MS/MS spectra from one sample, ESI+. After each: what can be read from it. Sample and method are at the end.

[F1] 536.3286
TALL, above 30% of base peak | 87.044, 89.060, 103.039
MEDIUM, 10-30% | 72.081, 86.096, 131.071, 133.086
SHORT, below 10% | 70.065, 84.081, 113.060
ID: Ion formula probably C22H50NO13+. Confidence 0.84. It comes off at 2.0 min.
Peaks: 87.044 = C4H7O2+; 89.060 = C4H9O2+; 103.039 = C4H7O3+; 113.060 = C6H9O2+; 131.071 = C6H11O3+; 133.086 = C6H13O3+

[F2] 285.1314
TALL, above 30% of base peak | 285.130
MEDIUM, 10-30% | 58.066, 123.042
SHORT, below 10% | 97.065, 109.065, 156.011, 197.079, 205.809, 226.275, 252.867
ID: Low-mass fragments fit 109.065 C7H9O+, 97.065 C6H9O+, 58.066 C3H8N+. No formula scored well. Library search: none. It comes off at 2.0 min.

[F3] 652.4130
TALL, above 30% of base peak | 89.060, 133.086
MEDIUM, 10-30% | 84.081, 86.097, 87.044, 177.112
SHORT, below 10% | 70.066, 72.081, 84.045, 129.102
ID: [M+NH4]+ of C28H58O15, probably HO-PEG14-OH, OCCOCCOCCOCCOCCOCCOCCOCCOCCOCCOCCOCCOCCOCCO. Likely class: Organooxygen compounds. Confidence 0.83. It comes off at 2.0 min.
Possible structures for C28H58O15 [M+NH4]+ (probability): HO-PEG14-OH, OCCOCCOCCOCCOCCOCCOCCOCCOCCOCCOCCOCCOCCOCCO, p=0.83; none of these, p=0.17
Peaks: 87.044 = C4H7O2+; 89.060 = C4H9O2+; 133.086 = C6H13O3+; 177.112 = C8H17O4+

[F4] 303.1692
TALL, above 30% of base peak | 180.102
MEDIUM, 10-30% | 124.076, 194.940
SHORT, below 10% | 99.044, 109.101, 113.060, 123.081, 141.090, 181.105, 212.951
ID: Ion formula probably C17H23N2O3+. Confidence 0.53. It comes off at 2.1 min.
Peaks: 123.081 = C8H11O+; 124.076 = C7H10NO+; 141.090 = C8H13O2+; 180.102 = C10H14NO2+

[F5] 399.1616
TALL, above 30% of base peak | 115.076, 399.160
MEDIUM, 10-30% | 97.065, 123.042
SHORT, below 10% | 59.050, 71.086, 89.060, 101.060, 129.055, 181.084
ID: Low-mass fragments fit 129.055 C6H9O3+, 115.076 C6H11O2+, 101.060 C5H9O2+, 97.065 C6H9O+, 89.060 C4H9O2+, 71.086 C5H11+, 59.050 C3H7O+. No formula scored well. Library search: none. It comes off at 2.1 min.

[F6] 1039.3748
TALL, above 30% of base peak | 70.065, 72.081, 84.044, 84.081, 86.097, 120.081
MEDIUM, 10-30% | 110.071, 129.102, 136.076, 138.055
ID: Low-mass fragments fit 138.055 C7H8NO2+, 136.076 C8H10NO+, 120.081 C8H10N+, 110.071 C5H8N3+, 86.097 C5H12N+, 84.081 C5H10N+, 84.044 C4H6NO+, 72.081 C4H10N+, 70.065 C4H8N+. Often a marker: 136.076 (tyrosine immonium), 120.081 (phenylalanine immonium), 110.071 (histidine immonium); isomers are possible. No formula scored well. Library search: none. It comes off at 2.2 min.

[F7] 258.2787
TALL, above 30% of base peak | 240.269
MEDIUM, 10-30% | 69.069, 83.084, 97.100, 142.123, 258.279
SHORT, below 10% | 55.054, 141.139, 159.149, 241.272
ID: Losses from the precursor: H2O to 240.269. Formula candidates: C16H36NO+ (26% of fragment height). The first would be C16H35NO as [M+H]+. If C16H36NO+: peaks explained: 240.269 C16H34N+, 69.069 C5H9+, 55.054 C4H7+. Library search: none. It comes off at 2.3 min.

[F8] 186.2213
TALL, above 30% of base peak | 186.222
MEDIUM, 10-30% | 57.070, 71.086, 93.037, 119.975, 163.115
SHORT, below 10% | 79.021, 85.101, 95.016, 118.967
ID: The ion is C12H28N+. It comes off at 2.3 min.

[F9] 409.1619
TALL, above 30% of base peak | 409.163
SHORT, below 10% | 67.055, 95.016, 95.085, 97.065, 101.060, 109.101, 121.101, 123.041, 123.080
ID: Ion formula probably C22H26NaO6+. Confidence 0.87. It comes off at 2.4 min.
Peaks: 67.055 = C5H7+; 95.085 = C7H11+; 97.065 = C6H9O+; 101.060 = C5H9O2+; 109.101 = C8H13+; 121.101 = C9H13+; 123.041 = C5H8NaO2+; 123.080 = C8H11O+; 409.163 = precursor

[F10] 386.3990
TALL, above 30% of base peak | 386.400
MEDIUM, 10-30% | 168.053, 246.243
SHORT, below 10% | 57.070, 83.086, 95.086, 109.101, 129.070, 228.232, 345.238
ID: Low-mass fragments fit 129.070 C10H9+, 109.101 C8H13+, 95.086 C7H11+, 83.086 C6H11+, 57.070 C4H9+. No formula scored well. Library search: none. It comes off at 2.6 min.

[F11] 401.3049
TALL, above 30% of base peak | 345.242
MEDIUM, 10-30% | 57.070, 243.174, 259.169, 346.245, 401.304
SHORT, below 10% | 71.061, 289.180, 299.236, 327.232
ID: Ion C26H41O3+, likely [M+H]+ of C26H40O3; structure open. Confidence 0.87. It comes off at 2.8 min.
Peaks: 57.070 = C4H9+; 243.174 = C17H23O+; 259.169 = C17H23O2+; 289.180 = C18H25O3+; 299.236 = C21H31O+; 327.232 = C22H31O2+; 345.242 = C22H33O3+; 401.304 = precursor

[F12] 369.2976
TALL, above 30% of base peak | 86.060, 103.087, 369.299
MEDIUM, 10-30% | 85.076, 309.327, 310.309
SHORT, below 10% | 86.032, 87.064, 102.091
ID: The ion is C20H42NaO4+. This ion alone may not settle the call. Some main peaks are unassigned, so the spectrum may be mixed. It comes off at 2.8 min.

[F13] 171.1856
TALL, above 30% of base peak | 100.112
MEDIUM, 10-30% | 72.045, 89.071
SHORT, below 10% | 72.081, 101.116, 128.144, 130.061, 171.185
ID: Ion C10H23N2+, likely [M+H]+ of C10H22N2; structure open. Confidence 0.90. It comes off at 2.9 min.
Peaks: 72.081 = C4H10N+; 100.112 = C6H14N+; 171.185 = precursor

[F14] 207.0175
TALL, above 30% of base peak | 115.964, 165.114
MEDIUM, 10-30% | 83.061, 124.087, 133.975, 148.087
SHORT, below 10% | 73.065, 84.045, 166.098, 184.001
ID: Low-mass fragments fit 83.061 C4H7N2+. No formula scored well. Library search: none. It comes off at 3.1 min.

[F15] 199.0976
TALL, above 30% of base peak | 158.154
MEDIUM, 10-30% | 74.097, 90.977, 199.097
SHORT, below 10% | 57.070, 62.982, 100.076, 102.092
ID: No formula scored well. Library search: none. It comes off at 3.1 min.

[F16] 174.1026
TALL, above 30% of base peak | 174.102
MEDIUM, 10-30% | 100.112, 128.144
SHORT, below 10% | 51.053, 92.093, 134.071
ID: Low-mass fragments fit 134.071 C7H8N3+, 100.112 C6H14N+. No formula scored well. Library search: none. It comes off at 3.2 min.

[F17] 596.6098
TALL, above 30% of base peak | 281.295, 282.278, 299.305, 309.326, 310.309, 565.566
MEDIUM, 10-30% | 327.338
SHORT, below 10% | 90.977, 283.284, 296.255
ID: Ion formula probably C37H78N3O2+. Confidence 0.53. It comes off at 3.3 min.
Possible structures for C37H74N2O2 [M+NH4]+ (probability): N-[2-(heptadecanoylamino)ethyl]octadecanamide, CCCCCCCCCCCCCCCCCC(=O)NCCNC(=O)CCCCCCCCCCCCCCCC, p=0.31; none of these, p=0.69
Peaks: 281.295 = C18H37N2+; 282.278 = C18H36NO+; 299.305 = C18H39N2O+; 309.326 = C20H41N2+; 310.309 = C20H40NO+; 327.338 = C20H43N2O+; 565.566 = C36H73N2O2+

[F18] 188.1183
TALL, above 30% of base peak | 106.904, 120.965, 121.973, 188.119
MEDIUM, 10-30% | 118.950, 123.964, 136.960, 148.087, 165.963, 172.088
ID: Ion formula probably C11H14N3+. The call may need more than this one scan. Some main peaks are unassigned, so the spectrum may be mixed. It comes off at 3.4 min.

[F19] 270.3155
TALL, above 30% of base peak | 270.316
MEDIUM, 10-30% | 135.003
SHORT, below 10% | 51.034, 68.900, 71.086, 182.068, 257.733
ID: Ion formula probably C18H40N+. It comes off at 3.4 min.

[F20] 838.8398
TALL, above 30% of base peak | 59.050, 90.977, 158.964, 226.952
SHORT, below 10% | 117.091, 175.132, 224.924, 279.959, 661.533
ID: Low-mass fragments fit 117.091 C6H13O2+, 59.050 C3H7O+. No formula scored well. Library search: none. It comes off at 3.5 min.

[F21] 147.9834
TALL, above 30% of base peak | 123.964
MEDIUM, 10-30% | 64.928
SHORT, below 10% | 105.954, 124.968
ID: Likely inorganic or metal-containing ion. Confidence 0.80. It comes off at 3.8 min.

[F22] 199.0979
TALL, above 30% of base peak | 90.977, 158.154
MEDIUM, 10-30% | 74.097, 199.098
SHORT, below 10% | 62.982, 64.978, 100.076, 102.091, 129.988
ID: No formula scored well. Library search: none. It comes off at 3.8 min.

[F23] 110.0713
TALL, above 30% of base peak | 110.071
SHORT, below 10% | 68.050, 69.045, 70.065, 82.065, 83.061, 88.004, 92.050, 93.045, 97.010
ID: Ion formula probably C5H8N3+. The call may need more than this one scan. It comes off at 3.9 min.

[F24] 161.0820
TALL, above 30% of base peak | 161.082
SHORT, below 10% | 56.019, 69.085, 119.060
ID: Ion C8H9N4+, likely [M+H]+ of C8H8N4; structure open. It comes off at 4.0 min.

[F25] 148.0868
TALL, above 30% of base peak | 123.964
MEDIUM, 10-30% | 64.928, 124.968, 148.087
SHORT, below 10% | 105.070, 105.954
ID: Ion formula probably C8H10N3+. This ion alone may not settle the call. Some main peaks are unassigned, so the spectrum may be mixed. It comes off at 4.2 min.

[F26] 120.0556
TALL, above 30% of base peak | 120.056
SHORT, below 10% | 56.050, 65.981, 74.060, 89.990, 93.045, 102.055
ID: Ion C6H6N3+, likely [M+H]+ of C6H5N3; structure open. It comes off at 4.7 min.

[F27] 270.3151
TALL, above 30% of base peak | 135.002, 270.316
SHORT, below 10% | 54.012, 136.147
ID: Ion formula probably C18H40N+. It comes off at 4.7 min.

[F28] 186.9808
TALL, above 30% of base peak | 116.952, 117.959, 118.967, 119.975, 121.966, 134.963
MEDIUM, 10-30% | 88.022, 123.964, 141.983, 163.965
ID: Likely inorganic or metal-containing ion. Confidence 0.80. It comes off at 4.8 min.

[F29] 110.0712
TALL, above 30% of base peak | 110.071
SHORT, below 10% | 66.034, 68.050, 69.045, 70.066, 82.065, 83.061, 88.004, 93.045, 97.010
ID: The ion is C5H8N3+. Confidence 1.00. It comes off at 5.0 min.
Peaks: 66.034 = C4H4N+; 68.050 = C4H6N+; 69.045 = C3H5N2+; 70.066 = C4H8N+; 83.061 = C4H7N2+; 93.045 = C5H5N2+; 110.071 = precursor

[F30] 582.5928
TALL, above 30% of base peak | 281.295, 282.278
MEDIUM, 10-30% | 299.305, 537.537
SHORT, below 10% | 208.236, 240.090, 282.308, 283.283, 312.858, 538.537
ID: Tentatively N-[2-(hexadecanoylamino)ethyl]octadecanamide, CCCCCCCCCCCCCCCCCC(=O)NCCNC(=O)CCCCCCCCCCCCCCC or a related isomer (C36H72N2O2, [M+NH4]+). Confidence 0.59. It comes off at 5.3 min.
Possible structures for C36H72N2O2 [M+NH4]+ (probability): N-[2-(hexadecanoylamino)ethyl]octadecanamide, CCCCCCCCCCCCCCCCCC(=O)NCCNC(=O)CCCCCCCCCCCCCCC, p=0.59; none of these, p=0.41
Peaks: 281.295 = C18H37N2+; 282.278 = C18H36NO+; 299.305 = C18H39N2O+; 537.537 = C34H69N2O2+
